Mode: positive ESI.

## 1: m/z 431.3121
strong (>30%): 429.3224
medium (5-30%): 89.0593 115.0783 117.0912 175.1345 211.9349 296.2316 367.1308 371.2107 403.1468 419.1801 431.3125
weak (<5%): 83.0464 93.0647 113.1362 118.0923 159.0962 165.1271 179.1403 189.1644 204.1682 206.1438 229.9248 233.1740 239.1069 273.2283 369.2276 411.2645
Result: Small ions: 117.0912 C6H13O2+, 89.0593 C4H9O2+. No formula scored well. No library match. tR 5.6 min.

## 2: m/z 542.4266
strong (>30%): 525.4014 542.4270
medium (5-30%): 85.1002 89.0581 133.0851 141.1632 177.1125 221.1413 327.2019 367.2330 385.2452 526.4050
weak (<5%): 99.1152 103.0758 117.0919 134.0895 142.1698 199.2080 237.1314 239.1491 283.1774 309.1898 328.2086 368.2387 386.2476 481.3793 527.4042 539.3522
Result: The ion is C27H60NO9+. tR 6.1 min.

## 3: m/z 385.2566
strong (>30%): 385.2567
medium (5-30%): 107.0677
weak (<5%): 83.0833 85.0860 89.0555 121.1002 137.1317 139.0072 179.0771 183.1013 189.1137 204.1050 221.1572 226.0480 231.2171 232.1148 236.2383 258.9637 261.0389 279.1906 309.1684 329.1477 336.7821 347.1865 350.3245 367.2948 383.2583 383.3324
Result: Small ions: 137.1317 C10H17+, 121.1002 C9H13+. No formula scored well. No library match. tR 6.1 min.

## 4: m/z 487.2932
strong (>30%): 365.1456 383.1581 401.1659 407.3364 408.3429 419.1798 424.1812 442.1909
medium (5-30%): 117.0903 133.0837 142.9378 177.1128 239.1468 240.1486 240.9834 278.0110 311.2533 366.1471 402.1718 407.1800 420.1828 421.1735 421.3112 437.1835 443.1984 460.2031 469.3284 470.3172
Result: Best ion formula, uncertain: C22H47O9S+. This ion alone may not settle the call. Some main peaks are unassigned, so the spectrum may be mixed. tR 5.6 min.

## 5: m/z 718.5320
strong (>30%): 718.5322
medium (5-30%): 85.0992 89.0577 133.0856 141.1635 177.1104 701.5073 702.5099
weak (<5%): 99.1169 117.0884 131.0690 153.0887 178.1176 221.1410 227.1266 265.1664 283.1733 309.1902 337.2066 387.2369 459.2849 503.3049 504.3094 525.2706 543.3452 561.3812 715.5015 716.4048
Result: Best ion formula, uncertain: C35H76NO13+. A better scan would help confirm this. tR 6.0 min.

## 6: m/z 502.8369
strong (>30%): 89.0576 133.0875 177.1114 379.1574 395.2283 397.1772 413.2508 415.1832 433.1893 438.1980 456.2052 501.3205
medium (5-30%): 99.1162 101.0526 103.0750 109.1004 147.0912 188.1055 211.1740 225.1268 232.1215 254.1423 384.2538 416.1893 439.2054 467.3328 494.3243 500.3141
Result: Small ions: 147.0912 C9H11N2+, 109.1004 C8H13+, 103.0750 C5H11O2+, 99.1162 C7H15+. No formula scored well. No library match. tR 6.0 min.

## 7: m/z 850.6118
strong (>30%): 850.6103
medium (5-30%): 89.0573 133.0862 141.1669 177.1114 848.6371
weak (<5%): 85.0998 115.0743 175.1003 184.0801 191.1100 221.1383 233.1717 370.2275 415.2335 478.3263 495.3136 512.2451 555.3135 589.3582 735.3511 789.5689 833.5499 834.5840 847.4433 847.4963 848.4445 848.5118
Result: Small ions: 133.0862 C6H13O3+. Possible markers: 133.0862 (polyethylene glycol unit). No formula scored well. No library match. tR 6.0 min.

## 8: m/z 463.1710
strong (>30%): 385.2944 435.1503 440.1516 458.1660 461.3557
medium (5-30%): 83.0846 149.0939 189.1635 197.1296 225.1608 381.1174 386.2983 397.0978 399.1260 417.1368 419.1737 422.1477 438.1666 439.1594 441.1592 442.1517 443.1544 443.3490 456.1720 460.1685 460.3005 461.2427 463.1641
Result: Small ions: 83.0846 C6H11+. No formula scored well. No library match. tR 5.4 min.

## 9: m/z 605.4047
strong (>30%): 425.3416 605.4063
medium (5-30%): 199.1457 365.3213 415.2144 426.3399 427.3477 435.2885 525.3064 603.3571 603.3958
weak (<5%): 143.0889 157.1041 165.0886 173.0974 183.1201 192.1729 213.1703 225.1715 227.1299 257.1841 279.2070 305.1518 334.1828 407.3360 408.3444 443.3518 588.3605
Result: Ion C35H57O8+, likely [M+H]+ of C35H56O8; structure open. (p = 0.80). tR 5.9 min.
Peak assignments: 605.4063: C35H57O8+ precursor | 425.3416: C29H45O2+ | 407.3360: C22H47O6+ | 365.3213: C27H41+ | 305.1518: C21H21O2+

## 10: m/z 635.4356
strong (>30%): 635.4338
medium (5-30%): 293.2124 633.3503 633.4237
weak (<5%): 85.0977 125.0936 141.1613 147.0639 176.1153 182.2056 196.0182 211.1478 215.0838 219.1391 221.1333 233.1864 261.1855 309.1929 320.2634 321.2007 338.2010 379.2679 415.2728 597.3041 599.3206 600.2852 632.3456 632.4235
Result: Best ion formula, uncertain: C31H64NaO11+. This ion alone may not settle the call. tR 6.0 min.

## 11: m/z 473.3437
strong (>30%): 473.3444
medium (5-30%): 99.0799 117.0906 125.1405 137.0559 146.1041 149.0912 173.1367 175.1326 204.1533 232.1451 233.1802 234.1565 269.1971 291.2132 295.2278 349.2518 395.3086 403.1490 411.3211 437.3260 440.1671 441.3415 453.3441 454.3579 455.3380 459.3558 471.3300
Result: Small ions: 149.0912 C5H13N2O3+. No formula scored well. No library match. tR 5.6 min.

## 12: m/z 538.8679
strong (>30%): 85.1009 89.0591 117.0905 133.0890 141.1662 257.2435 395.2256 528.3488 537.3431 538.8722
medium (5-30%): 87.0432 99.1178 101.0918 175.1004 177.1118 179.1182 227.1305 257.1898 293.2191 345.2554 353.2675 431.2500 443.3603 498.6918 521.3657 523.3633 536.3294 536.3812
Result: Small ions: 89.0591 C4H9O2+, 87.0432 C4H7O2+, 85.1009 C6H13+. Possible markers: 89.0591 (polyethylene glycol unit). No formula scored well. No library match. tR 6.5 min.

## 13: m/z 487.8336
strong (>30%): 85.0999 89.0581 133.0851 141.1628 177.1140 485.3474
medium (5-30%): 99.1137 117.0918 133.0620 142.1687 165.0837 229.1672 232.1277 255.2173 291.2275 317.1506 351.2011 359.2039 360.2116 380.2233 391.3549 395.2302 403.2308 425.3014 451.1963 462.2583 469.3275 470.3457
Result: Small ions: 141.1628 C10H21+. No formula scored well. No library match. tR 6.3 min.

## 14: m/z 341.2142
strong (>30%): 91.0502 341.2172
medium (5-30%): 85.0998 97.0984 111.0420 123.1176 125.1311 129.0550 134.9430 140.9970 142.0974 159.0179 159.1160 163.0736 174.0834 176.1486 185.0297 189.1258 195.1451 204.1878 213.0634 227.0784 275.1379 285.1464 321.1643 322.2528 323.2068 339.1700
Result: Small ions: 129.0550 C6H9O3+. No formula scored well. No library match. tR 5.8 min.

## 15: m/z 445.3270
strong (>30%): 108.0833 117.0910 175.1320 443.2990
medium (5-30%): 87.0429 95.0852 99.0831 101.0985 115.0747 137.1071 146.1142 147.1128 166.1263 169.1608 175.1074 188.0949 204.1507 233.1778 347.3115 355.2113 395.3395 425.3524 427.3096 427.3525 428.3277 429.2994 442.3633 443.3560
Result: Small ions: 147.1128 C6H15N2O2+, 137.1071 C8H13N2+, 117.0910 C6H13O2+, 95.0852 C7H11+. No formula scored well. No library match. tR 6.2 min.

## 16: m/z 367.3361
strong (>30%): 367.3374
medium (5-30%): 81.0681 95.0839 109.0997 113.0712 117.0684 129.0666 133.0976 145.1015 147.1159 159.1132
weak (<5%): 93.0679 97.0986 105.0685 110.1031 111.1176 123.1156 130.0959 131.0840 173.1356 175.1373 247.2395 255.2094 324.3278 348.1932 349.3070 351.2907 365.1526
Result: The ion is C27H43+. tR 6.5 min.

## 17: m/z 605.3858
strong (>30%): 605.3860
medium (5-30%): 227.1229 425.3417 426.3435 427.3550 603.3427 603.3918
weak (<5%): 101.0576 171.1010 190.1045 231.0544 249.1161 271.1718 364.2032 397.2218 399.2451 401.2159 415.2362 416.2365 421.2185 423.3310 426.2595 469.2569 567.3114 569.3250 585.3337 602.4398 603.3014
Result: Best ion formula, uncertain: C29H58NaO11+. This ion alone may not settle the call. tR 5.3 min.

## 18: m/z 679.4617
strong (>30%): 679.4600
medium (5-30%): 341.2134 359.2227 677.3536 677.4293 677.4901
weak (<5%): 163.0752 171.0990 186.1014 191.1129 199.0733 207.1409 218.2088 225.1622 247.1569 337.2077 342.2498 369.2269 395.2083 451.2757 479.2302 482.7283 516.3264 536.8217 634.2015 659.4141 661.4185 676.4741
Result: Best ion formula, uncertain: C33H68NaO12+. This ion alone may not settle the call. tR 6.0 min.

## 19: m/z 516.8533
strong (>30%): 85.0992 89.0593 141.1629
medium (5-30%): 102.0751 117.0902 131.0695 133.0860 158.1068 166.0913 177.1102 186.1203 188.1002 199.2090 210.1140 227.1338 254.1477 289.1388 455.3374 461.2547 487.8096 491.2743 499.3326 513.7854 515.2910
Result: Small ions: 141.1629 C10H21+, 133.0860 C6H13O3+, 89.0593 C4H9O2+. Possible markers: 133.0860 (polyethylene glycol unit), 89.0593 (polyethylene glycol unit). No formula scored well. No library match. tR 6.5 min.
